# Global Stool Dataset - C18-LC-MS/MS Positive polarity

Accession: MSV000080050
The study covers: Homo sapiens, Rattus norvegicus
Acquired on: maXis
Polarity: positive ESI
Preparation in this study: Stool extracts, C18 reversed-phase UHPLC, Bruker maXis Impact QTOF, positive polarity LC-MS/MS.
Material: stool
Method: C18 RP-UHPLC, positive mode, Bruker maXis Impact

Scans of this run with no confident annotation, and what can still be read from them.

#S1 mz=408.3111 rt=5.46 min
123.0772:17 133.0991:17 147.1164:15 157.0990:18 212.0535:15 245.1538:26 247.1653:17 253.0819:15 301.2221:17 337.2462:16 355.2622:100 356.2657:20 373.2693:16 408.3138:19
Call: Ion formula C24H42NO4+; adduct and structure open. Some main peaks are unassigned, so the spectrum may be mixed.

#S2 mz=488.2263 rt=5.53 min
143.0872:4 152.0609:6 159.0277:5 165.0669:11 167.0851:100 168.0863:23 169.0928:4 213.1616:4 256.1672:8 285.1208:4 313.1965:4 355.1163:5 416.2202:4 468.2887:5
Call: Best ion formula, uncertain: C26H34NO8+. Confidence 0.81.
Peak assignments: 159.0277 = C6H7O5+; 167.0851 = C13H11+; 256.1672 = C17H22NO+; 355.1163 = C20H19O6+

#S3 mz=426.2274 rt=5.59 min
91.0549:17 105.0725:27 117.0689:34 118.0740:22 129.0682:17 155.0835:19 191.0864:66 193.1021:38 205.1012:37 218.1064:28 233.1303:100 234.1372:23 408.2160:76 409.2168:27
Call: Neutral losses: H2O to 408.2160. Low-mass fragments fit 117.0689 C9H9+, 91.0549 C7H7+. Often a marker: 91.0549 (benzyl or tropylium); isomers are possible. Formula candidates: C20H37NNaO5S+ (score 0.33, explains 88%). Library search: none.

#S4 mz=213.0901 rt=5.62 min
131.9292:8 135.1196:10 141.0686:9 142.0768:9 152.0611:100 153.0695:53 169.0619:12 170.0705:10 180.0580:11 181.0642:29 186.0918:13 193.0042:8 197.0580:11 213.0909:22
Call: Neutral losses: CH4O to 181.0642, C2H4O2 to 153.0695. Formula candidates: C14H13O2+ (score 0.92, explains 43%). Under C14H13O2+: fragments: 197.0580 C13H9O2+, 181.0642 C13H9O+, 153.0695 C12H9+, 141.0686 C11H9+. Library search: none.

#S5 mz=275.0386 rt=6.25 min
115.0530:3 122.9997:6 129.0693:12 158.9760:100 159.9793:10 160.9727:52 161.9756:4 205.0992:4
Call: Best ion formula, uncertain: C16H13Cl2+. Confidence 0.65.
Peak assignments: 122.9997 = C7H4Cl+; 129.0693 = C10H9+; 158.9760 = C7H5Cl2+

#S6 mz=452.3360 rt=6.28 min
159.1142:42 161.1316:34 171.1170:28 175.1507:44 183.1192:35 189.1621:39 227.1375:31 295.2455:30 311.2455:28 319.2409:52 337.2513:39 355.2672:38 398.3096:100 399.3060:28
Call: Ion formula C26H46NO5+; adduct and structure open.

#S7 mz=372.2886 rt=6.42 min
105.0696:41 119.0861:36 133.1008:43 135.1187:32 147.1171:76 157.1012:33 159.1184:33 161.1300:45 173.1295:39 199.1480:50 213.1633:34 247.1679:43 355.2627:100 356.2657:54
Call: Tentatively CC(CCC(=O)O)C1CCC2C3C(O)CC4CC(N)CCC4(C)C3CC(O)C12C or a related isomer (C24H41NO4, [M+H-2H2O]+). Confidence 0.50.
Possible structures for C24H41NO4 [M+H-2H2O]+ (probability): CC(CCC(=O)O)C1CCC2C3C(O)CC4CC(N)CCC4(C)C3CC(O)C12C 21%; CC(CCC(=O)O)C1CCC2C3C(O)CC4CCCC(N)C4(C)C3CC(O)C12C 4%; CC(CCC(=O)O)C1CCC2C3C(N)CC4CC(O)CCC4(C)C3CC(O)C12C (in silico) 4%; none of these 71%
Peak assignments: 105.0696 = C8H9+; 119.0861 = C9H11+; 133.1008 = C10H13+; 147.1171 = C11H15+; 157.1012 = C12H13+; 199.1480 = C15H19+; 213.1633 = C16H21+; 247.1679 = C16H23O2+; 355.2627 = C24H35O2+

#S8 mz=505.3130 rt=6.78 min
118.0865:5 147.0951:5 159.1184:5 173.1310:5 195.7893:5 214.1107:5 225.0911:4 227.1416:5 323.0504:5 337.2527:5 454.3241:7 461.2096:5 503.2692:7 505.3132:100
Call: Ion formula C27H46NaO7+; adduct and structure open. This ion alone may not settle the call.

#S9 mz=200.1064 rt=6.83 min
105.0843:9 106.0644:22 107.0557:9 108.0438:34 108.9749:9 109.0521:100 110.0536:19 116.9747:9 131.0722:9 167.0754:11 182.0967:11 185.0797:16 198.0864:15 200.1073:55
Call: Ion C13H14NO+, likely [M+H]+ of C13H13NO; structure open. Confidence 0.84.
Possible structures for C13H13NO [M+H]+ (probability): p-(p-Toluidino)phenol, Cc1ccc(Nc2ccc(O)cc2)cc1 16%; none of these 84%
Peak assignments: 106.0644 = C7H8N+; 108.0438 = C6H6NO+; 109.0521 = C6H7NO+•; 182.0967 = C13H12N+; 200.1073 = precursor

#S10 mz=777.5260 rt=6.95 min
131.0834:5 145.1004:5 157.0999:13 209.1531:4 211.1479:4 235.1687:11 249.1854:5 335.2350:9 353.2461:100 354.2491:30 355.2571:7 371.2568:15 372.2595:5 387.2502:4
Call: Low-mass fragments fit 157.0999 C12H13+, 145.1004 C11H13+. Formula: undetermined. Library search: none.

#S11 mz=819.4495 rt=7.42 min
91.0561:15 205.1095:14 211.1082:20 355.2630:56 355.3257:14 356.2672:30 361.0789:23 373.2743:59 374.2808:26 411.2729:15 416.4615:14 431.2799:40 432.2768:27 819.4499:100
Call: Best ion formula, uncertain: C42H68NaO14+. Confidence 0.79.
Possible structures for C42H68O14 [M+Na]+ (probability): Soyasaponin III, CC1(C)CC(O)C2(C)CCC3(C)C(=CCC4C5(C)CCC(OC6OC(C(=O)O)C(O)C(O)C6OC6OC(CO)C(O)C(O)C6O)C(C)(CO)C5CCC43C)C2C1 40%; CC1(C)CCC2(CO)C(O)CC3(C)C(=CCC4C5(C)CCC(OC6OC(C(=O)O)C(O)C(OC7OC(CO)C(O)C(O)C7O)C6O)C(C)(C)C5CCC43C)C2C1 4%; CC1(C)CC2C3=CCC4C5(C)CCC(OC6OC(C(=O)O)C(O)C(O)C6OC6OC(CO)C(O)C(O)C6O)C(C)(CO)C5CCC4(C)C3(C)CCC2(C)CC1O 3%; none of these 53%
Peak assignments: 211.1082 = C13H16NaO+; 355.2630 = C24H35O2+; 356.2672 = C22H37NaO2+•; 373.2743 = C24H37O3+; 374.2808 = C24H38O3+•; 431.2799 = C26H39O5+; 819.4499 = precursor

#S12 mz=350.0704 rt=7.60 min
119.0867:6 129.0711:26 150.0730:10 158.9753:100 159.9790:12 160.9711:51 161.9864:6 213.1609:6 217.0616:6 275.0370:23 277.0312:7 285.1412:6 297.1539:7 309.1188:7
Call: Neutral losses: C2H5NO2 to 275.0370. Formula: undetermined. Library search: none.

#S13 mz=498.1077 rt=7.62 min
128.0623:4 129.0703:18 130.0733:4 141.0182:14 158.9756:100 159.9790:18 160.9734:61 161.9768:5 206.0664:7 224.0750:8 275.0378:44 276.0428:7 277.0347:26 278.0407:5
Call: Best ion formula, uncertain: C23H26Cl2NO7+. Confidence 0.59.
Peak assignments: 129.0703 = C10H9+; 141.0182 = C6H5O4+; 158.9756 = C7H5Cl2+; 206.0664 = C7H12NO6+; 224.0750 = C7H14NO7+; 275.0378 = C16H13Cl2+; 277.0347 = C13H9O7+

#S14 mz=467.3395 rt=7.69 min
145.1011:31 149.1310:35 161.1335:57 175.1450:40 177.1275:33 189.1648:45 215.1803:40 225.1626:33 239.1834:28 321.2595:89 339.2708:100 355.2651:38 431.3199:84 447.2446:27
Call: Best ion formula, uncertain: C27H47O6+. This ion alone may not settle the call.

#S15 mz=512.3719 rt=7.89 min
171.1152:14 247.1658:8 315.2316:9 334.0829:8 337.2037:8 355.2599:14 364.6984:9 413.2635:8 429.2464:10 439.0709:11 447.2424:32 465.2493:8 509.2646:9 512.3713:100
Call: Formula: undetermined. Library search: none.

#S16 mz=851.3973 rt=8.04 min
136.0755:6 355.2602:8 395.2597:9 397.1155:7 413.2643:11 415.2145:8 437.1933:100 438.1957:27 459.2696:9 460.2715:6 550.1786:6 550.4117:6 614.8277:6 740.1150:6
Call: Tentatively Dimethyldibenzylidene sorbitol, Cc1ccc(C2OC3COC(c4ccc(C)c(C)c4)OC3C(C(O)CO)O2)cc1C or a related isomer (C24H30O6, [2M+Na]+). This ion alone may not settle the call. Confidence 0.62.
Peak assignments: 413.2643 = C24H38NaO4+; 415.2145 = C17H35O11+

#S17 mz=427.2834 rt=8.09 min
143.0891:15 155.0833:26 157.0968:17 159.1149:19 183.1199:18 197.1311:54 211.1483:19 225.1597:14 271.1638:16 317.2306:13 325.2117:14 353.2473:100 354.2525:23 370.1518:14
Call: Best ion formula, uncertain: C27H39O4+.

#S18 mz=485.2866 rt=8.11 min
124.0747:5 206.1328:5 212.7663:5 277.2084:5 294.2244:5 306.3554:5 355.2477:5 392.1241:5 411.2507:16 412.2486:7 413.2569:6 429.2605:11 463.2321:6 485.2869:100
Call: Best ion formula, uncertain: C27H42NaO6+. This scan alone may not settle the call.

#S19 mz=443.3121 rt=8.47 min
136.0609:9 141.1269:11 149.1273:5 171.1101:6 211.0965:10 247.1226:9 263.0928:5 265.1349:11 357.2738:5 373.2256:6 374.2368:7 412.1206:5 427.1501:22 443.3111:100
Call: Low-mass fragments fit 149.1273 C6H17N2O2+. Formula: undetermined. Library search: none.

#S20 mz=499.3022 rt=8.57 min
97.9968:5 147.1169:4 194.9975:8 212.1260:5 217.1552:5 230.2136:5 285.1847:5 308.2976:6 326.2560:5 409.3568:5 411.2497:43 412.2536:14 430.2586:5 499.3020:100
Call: Best ion formula, uncertain: C28H44NaO6+. Confidence 0.78.
Peak assignments: 147.1169 = C11H15+; 217.1552 = C13H22NaO+; 285.1847 = C19H25O2+; 326.2560 = C21H35NaO+•; 499.3020 = precursor

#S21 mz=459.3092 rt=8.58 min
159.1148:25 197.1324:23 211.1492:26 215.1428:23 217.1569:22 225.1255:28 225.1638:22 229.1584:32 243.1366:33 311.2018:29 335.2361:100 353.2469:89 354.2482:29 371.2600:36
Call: Ion formula C28H43O5+; adduct and structure open.

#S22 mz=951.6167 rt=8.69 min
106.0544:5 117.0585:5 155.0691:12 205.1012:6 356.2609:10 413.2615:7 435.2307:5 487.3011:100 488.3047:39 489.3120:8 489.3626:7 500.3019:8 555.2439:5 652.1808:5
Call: Ion C54H88NaO12+, likely [2M+Na]+ of C27H44O6; structure open. This ion alone may not settle the call. Confidence 0.90.
Peak assignments: 155.0691 = C8H11O3+; 205.1012 = C16H13+; 555.2439 = C27H39O12+

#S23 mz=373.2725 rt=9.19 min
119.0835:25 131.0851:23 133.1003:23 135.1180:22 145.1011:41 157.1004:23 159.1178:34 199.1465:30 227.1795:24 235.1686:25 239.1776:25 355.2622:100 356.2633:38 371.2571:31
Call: [M+H-2H2O]+ of C24H40O5; probably cholic acid, CC(CCC(=O)O)C1CCC2C3C(O)CC4CC(O)CCC4(C)C3CC(O)C12C or a near isomer. Confidence 0.83.
Possible structures for C24H40O5 [M+H-2H2O]+ (probability): cholic acid, CC(CCC(=O)O)C1CCC2C3C(O)CC4CC(O)CCC4(C)C3CC(O)C12C 30%; CC(CCC(=O)O)C1CCC2C3C(O)CC4CC(O)CCC4(C)C3C(O)CC12C 6%; Cygnocholic acid, CC(CCC(=O)O)C1CC(O)C2C3C(O)CC4CC(O)CCC4(C)C3CCC12C 4%; 1beta,3alpha,7alpha-Trihydroxy-5beta-cholan-24-oic Acid, CC(CCC(=O)O)C1CCC2C3C(O)CC4CC(O)CC(O)C4(C)C3CCC12C 4%; none of these 56%
Peak assignments: 131.0851 = C10H11+; 133.1003 = C10H13+; 145.1011 = C11H13+; 157.1004 = C12H13+; 199.1465 = C15H19+; 227.1795 = C17H23+; 235.1686 = C15H23O2+; 239.1776 = C18H23+; 355.2622 = C24H35O2+

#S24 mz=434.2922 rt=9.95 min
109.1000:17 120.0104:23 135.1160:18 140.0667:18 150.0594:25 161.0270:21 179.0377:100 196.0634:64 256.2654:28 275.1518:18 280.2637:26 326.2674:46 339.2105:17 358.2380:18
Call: Best ion formula, uncertain: C22H44NO5S+.

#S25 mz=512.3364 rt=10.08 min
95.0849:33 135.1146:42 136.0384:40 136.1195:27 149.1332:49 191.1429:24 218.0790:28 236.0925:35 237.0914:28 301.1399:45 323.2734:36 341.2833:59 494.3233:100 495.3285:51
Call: Best ion formula, uncertain: C31H46NO5+.

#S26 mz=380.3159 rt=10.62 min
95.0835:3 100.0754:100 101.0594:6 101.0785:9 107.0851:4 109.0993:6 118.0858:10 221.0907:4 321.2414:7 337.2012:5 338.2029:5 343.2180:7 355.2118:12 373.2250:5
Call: Formula candidates: C23H42NO3+ (score 0.90, explains 48%). The first would be C23H41NO3 as [M+H]+. Under C23H42NO3+: main product ions: 321.2414 C20H33O3+, 118.0858 C5H12NO2+, 101.0594 C5H9O2+, 100.0754 C5H10NO+. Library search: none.

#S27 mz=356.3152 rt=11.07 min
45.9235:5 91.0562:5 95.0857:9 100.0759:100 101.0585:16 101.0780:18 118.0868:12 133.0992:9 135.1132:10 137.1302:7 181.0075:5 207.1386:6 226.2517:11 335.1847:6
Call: Ion C21H42NO3+, likely [M+H]+ of C21H41NO3; structure open. Confidence 0.79.
Peak assignments: 95.0857 = C7H11+; 100.0759 = C5H10NO+; 101.0585 = C5H9O2+; 118.0868 = C5H12NO2+; 226.2517 = C15H32N+

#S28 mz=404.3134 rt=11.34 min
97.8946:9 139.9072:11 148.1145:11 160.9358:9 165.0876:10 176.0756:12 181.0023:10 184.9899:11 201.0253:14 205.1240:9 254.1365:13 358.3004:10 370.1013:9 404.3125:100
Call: Best ion formula, uncertain: C23H43NNaO3+. This ion alone may not settle the call.

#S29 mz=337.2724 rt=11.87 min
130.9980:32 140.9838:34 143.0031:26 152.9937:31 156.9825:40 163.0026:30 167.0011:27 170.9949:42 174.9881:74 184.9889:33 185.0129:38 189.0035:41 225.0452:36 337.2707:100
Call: Ion formula C19H38NaO3+; adduct and structure open. This ion alone may not settle the call. Some main peaks are unassigned, so the spectrum may be mixed.
